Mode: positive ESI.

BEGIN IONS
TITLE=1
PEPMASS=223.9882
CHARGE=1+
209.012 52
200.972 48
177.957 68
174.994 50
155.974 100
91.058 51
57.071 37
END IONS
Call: Reads as inorganic or metal-containing ion. This scan alone may not settle the call. (p = 0.78). It comes off at 2.3 min.

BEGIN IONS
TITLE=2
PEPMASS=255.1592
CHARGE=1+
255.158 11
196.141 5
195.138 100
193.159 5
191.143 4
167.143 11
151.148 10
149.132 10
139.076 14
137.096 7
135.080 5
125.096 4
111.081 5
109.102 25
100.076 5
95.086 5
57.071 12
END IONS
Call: Ion C14H23O4+, likely [M+H]+ of C14H22O4; structure open. (p = 0.90). It comes off at 2.3 min.
Peaks: m/z 57.071 C4H9+ | m/z 95.086 C7H11+ | m/z 109.102 C8H13+ | m/z 111.081 C7H11O+ | m/z 125.096 C8H13O+ | m/z 135.080 C9H11O+ | m/z 137.096 C9H13O+ | m/z 139.076 C8H11O2+ | m/z 149.132 C11H17+ | m/z 151.148 C11H19+ | m/z 167.143 C11H19O+ (C3H4O3 lost) | m/z 191.143 C13H19O+ (CH2O2 + H2O lost) | m/z 193.159 C13H21O+ (CH2O3 lost) | m/z 195.138 C12H19O2+ (C2H4O2 lost) | m/z 255.158 C14H23O4+ (precursor)

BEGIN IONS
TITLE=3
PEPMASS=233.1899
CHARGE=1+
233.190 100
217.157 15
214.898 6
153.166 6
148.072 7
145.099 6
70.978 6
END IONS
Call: Ion formula C16H25O+; adduct and structure open. This scan alone may not settle the call. It comes off at 2.5 min.

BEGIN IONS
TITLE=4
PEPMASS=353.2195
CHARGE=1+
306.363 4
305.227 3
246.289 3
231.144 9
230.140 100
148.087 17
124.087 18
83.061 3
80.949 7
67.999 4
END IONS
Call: Unassigned. It comes off at 6.0 min.

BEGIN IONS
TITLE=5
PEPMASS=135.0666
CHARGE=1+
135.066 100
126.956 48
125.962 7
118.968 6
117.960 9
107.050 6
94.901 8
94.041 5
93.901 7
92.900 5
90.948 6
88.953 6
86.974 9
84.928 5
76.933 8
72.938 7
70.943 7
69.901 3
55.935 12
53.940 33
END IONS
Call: Reads as inorganic or metal-containing ion. (p = 0.80). It comes off at 6.3 min.

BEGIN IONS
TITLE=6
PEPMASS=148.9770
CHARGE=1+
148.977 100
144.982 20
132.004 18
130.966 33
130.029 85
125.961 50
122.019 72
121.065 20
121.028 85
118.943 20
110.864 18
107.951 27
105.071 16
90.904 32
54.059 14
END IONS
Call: Reads as inorganic or metal-containing ion. (p = 0.80). It comes off at 10.0 min.

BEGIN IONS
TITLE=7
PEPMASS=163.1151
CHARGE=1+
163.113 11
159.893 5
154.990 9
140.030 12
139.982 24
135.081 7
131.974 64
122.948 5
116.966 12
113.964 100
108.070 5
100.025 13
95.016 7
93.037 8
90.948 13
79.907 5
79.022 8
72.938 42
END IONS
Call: Best ion formula, uncertain: C8H19OS+. This spectrum alone may not be enough to confirm it. Much of the strong signal is not assigned to this ion. It comes off at 10.1 min.

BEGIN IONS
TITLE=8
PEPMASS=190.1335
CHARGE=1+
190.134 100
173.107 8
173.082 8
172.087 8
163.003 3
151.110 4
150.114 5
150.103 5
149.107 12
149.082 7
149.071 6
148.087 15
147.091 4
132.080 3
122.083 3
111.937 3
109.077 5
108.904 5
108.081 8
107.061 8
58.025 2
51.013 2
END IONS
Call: Best ion formula, uncertain: C11H16N3+. (p = 0.51). It comes off at 13.8 min.
Peaks: m/z 107.061 C6H7N2+ (C5H9N lost) | m/z 108.081 C7H10N+ (C4H6N2 lost) | m/z 109.077 C6H9N2+ (C5H7N lost) | m/z 122.083 C7H10N2+• | m/z 147.091 C9H11N2+ (C2H5N lost) | m/z 148.087 C8H10N3+ (C3H6 lost) | m/z 149.107 C9H13N2+ (C2H3N lost) | m/z 150.103 C8H12N3+ (C3H4 lost) | m/z 151.110 C8H13N3+• | m/z 173.107 C11H13N2+ (NH3 lost) | m/z 190.134 C11H16N3+ (precursor)

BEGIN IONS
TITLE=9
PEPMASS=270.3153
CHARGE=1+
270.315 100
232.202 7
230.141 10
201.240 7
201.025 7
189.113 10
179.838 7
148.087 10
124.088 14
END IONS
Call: Best ion formula, uncertain: C18H40N+. It comes off at 13.9 min.

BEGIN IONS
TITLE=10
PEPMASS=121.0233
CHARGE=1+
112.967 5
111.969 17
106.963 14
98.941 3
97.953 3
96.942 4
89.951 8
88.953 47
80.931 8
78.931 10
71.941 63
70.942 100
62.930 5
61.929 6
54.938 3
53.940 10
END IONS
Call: Reads as inorganic or metal-containing ion. (p = 0.80). It comes off at 14.1 min.

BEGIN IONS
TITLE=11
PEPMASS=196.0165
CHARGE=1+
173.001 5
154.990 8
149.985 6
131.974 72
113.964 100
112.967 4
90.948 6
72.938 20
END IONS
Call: Reads as inorganic or metal-containing ion. (p = 0.80). It comes off at 14.2 min.

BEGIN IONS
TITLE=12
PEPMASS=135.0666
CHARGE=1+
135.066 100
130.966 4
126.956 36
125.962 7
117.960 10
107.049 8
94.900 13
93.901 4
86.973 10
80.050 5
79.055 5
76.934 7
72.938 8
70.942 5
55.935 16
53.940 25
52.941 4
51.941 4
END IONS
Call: Reads as inorganic or metal-containing ion. (p = 0.80). It comes off at 14.4 min.

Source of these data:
Species named by the depositors: Rattus norvegicus
Acquired on: Q Exactive
Study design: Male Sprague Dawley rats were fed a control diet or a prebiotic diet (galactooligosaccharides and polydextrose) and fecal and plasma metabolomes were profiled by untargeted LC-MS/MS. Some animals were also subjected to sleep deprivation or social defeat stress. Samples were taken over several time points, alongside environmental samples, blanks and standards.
Method: wash method
Dataset: ONR Primary - Stool and Plasma
